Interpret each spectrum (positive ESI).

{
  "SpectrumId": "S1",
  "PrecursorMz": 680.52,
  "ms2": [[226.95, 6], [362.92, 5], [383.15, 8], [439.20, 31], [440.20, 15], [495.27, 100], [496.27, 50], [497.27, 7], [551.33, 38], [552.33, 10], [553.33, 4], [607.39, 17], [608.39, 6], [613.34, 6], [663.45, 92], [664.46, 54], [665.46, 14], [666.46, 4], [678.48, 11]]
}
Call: Reads as inorganic or metal-containing ion. A better scan would help confirm this. Confidence 0.69. It comes off at 725 s.

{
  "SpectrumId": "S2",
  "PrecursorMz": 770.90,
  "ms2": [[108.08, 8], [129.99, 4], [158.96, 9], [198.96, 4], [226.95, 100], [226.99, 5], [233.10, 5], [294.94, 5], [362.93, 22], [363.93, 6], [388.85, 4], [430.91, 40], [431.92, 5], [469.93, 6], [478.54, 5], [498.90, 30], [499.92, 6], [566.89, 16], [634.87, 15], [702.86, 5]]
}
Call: Reads as salt cluster ion (C12H22O20P2Na8K+). Confidence 0.59. It comes off at 734 s.

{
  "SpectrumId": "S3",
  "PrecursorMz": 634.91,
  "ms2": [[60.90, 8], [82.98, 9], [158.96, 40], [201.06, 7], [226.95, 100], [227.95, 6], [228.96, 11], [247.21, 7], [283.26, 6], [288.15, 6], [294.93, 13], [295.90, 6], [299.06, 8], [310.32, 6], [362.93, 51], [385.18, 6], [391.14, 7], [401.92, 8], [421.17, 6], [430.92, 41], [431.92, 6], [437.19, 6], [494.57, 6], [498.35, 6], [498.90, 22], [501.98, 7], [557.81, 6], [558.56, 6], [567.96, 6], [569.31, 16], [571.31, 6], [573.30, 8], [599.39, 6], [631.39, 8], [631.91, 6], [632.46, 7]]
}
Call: Reads as inorganic or metal-containing ion. Confidence 0.80. It comes off at 665 s.

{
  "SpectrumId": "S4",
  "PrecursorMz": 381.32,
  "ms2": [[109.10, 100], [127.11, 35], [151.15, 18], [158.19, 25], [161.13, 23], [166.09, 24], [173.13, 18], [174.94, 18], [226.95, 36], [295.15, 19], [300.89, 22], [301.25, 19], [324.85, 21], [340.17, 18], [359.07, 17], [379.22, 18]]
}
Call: Best ion formula, uncertain: C27H41O+. This ion alone may not settle the call. It comes off at 546 s.

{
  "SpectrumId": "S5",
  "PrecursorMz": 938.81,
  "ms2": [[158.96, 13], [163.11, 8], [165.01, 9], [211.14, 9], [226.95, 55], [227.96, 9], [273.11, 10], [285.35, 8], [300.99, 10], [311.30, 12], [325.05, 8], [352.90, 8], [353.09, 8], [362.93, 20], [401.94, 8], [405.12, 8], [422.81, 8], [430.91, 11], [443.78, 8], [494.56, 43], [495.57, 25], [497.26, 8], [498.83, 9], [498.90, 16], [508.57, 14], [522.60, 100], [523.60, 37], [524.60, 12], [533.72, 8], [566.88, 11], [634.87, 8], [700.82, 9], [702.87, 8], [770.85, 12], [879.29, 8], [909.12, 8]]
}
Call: Best ion formula, uncertain: C60H108NO6+. It comes off at 674 s.

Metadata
Sample origin: Cyanobacteria
MS platform: maXis
Preparation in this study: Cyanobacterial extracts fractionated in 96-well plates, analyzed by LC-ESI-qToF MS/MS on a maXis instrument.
Method: LC-ESI-qToF MS/MS, maXis
Dataset: Cyanobacteria
